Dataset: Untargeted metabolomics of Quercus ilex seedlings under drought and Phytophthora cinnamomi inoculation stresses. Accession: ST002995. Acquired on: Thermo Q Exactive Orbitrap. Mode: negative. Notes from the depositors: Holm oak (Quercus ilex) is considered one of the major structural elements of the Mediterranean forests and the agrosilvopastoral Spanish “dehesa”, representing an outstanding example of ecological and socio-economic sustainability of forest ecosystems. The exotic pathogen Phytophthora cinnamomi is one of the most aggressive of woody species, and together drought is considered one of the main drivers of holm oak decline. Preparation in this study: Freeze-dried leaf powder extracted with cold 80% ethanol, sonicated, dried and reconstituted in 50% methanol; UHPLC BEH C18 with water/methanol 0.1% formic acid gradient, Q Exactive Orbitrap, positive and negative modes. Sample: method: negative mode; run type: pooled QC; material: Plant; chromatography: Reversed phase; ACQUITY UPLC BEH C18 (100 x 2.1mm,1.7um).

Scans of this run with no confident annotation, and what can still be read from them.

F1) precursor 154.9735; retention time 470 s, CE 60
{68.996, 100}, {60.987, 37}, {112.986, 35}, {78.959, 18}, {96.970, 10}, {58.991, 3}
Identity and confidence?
Reads as inorganic or metal-containing ion.

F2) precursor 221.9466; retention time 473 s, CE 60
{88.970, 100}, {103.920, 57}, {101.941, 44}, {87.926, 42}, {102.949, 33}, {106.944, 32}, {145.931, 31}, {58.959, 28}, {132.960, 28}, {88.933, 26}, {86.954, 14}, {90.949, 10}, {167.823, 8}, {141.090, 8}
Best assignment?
Reads as inorganic or metal-containing ion.

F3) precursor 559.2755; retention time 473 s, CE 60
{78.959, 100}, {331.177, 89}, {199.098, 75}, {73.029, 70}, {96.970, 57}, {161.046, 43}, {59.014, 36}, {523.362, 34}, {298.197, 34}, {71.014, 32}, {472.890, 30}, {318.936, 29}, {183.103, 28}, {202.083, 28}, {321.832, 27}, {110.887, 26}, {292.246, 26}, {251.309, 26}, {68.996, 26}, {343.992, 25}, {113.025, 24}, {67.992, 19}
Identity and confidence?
Fragments: 331.177 C16H27O7-, 199.098 C10H15O4-, 73.029 C3H5O2-. Best ion formula, uncertain: C27H43O12-. Much of the strong signal is not assigned to this ion.

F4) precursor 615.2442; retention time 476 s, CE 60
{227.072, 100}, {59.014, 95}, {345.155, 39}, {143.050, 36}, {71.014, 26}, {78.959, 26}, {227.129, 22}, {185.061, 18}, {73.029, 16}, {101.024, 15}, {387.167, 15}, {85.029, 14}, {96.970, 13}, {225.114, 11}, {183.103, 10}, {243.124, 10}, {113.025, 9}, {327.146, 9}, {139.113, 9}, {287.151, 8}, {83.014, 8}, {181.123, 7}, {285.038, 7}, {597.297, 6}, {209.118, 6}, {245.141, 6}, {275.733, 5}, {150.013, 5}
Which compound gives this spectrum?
Best ion formula, uncertain: C32H39O12-.

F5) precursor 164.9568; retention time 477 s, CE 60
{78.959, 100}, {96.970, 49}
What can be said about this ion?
Tentatively dihydroxymethyl dihydrogen phosphate, O=P(O)(O)OC(O)O (CH5O6P, [M+Na-2H]-). Another ion of the same compound would help confirm this.

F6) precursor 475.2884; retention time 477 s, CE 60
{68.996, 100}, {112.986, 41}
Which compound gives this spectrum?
Best ion formula, uncertain: C22H44NaO9-. Another ion of the same compound would help confirm this.

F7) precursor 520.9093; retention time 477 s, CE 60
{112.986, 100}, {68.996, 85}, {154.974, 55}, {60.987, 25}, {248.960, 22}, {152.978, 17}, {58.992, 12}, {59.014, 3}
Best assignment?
Reads as inorganic or metal-containing ion.

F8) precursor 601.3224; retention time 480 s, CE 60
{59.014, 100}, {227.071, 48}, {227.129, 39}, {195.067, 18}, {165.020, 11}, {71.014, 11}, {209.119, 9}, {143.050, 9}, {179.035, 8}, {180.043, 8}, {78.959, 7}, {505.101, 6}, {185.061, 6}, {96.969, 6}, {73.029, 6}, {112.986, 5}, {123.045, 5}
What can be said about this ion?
C30H49O12-; most likely C30H50O12 as [M-H]-. No structure assigned. A better scan would help confirm this.

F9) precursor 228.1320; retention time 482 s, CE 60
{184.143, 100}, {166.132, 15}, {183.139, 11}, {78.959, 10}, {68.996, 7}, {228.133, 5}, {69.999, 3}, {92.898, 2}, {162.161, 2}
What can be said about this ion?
The ion is C12H19O4-. The selected precursor is its M+1 isotope peak.

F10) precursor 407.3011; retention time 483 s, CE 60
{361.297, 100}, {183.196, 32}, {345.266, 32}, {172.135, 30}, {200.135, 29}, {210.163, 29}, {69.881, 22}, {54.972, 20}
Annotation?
Best ion formula, uncertain: C21H43O7-. A better scan would help confirm this.

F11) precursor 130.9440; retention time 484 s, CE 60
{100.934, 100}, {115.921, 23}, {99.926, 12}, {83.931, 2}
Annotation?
Reads as inorganic or metal-containing ion.

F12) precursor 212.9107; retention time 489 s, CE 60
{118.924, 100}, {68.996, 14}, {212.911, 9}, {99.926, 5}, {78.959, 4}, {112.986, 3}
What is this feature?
Reads as inorganic or metal-containing ion.

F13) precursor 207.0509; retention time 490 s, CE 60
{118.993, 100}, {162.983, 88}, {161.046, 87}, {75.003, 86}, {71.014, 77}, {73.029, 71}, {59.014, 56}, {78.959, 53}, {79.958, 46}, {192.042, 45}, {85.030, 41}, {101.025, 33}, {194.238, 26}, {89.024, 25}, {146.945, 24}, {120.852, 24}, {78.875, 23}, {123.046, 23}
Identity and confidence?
Assigned ions: 161.046 C6H9O5-, 71.014 C3H3O2-. The ion is C7H11O7-. Much of the strong signal is not assigned to this ion.

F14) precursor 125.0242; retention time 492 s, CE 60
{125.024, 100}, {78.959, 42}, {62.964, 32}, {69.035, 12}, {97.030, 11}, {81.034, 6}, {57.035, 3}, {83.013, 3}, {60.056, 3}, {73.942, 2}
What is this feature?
Fragment formulas: 97.030 C5H5O2-, 69.035 C4H5O-. The ion is C6H5O3-.

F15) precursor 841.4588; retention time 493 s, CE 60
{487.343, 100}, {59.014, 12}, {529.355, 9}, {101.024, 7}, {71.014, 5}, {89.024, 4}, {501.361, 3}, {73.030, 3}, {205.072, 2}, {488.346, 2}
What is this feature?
Tentatively CC1OC(OC2C(OC(=O)C34CCC(C)(C)CC3C3=CCC5C6(C)CC(O)C(O)C(C)(CO)C6CCC5(C)C3(C)CC4)OC(CO)C(O)C2O)C(O)C(O)C1O or a related isomer (C42H68O14, [M+HCOO]-). Class: Prenol lipids.

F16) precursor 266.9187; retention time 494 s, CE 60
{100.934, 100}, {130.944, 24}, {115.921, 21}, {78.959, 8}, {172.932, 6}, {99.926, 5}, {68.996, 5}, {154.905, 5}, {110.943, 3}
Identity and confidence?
Reads as inorganic or metal-containing ion.

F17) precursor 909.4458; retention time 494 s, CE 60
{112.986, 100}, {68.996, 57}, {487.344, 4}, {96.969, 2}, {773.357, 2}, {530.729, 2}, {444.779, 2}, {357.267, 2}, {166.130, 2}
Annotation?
Best ion formula, uncertain: C44H70NaO18-. Another ion of the same compound would help confirm this.

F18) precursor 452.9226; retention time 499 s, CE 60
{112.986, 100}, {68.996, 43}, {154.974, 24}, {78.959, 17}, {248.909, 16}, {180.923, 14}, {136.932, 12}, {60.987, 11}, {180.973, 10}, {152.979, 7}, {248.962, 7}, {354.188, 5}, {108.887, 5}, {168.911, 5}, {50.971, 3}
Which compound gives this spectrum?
Reads as inorganic or metal-containing ion.

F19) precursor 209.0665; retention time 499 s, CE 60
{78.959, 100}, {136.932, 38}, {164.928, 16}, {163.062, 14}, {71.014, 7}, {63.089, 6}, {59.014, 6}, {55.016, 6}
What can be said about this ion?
Main product ions: 163.062 C6H11O5-, 71.014 C3H3O2-. Best ion formula, uncertain: C7H13O7-. Much of the strong signal is not assigned to this ion.
